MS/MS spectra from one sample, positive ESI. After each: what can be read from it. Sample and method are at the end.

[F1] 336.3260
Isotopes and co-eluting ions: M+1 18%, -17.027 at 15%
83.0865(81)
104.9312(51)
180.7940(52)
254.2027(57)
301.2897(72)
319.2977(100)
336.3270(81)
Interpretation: Neutral losses: H2O + NH3 to 301.2897. The ion is C22H42NO+. A better scan would help confirm this. Elutes at 2.1 min.

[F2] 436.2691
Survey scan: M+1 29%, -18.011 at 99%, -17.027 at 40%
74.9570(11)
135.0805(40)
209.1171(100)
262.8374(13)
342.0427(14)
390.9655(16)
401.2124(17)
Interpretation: Ion formula probably C24H38NO6+. (p = 0.60). Elutes at 2.1 min.

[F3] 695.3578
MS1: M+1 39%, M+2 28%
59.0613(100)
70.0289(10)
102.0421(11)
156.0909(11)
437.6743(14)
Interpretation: Ion formula probably C35H57N2O8P2+. This ion alone may not settle the call. (p = 0.76). Elutes at 2.1 min.

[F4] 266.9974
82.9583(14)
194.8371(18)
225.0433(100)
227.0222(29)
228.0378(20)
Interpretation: Reads as siloxane background ion. A better scan would help confirm this. (p = 0.93) The spectrum may be mixed. Elutes at 2.1 min.

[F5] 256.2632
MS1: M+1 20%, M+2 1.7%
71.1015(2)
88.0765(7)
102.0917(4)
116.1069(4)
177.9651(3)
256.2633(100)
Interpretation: Peaks explained: 116.1069 C6H14NO+, 102.0917 C5H12NO+, 88.0765 C4H10NO+. C16H34NO+; most likely C16H33NO as [M+H]+. No structure assigned. (p = 0.78). Elutes at 2.2 min.
Structure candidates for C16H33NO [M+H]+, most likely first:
- Palmitamide, CCCCCCCCCCCCCCCC(N)=O (36%)
- not listed (64%)

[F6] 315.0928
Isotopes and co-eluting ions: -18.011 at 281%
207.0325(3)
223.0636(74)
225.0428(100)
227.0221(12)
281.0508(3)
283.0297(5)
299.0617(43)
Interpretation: Reads as siloxane background ion. (p = 0.95). Elutes at 2.2 min.

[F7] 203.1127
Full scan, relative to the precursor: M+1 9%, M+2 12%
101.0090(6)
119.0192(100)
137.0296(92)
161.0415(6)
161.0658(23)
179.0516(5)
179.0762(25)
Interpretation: Likely magnesium adduct ion: MgC8H19O4+. (p = 0.80). Elutes at 2.2 min.

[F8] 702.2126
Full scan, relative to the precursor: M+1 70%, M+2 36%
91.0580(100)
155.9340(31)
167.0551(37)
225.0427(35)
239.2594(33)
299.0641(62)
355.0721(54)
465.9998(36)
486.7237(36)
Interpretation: Reads as siloxane background ion. (p = 0.95). Elutes at 2.2 min.

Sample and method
Source: Homo sapiens
MS platform: Thermo Scientific Q Exactive Orbitrap
Clinical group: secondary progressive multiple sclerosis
Material: cerebrospinal fluid
Time: run-in end (before transplantation)
Method: lipidomics positive mode
Treatment: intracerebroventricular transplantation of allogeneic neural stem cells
Sample metadata: time group: REND
Study: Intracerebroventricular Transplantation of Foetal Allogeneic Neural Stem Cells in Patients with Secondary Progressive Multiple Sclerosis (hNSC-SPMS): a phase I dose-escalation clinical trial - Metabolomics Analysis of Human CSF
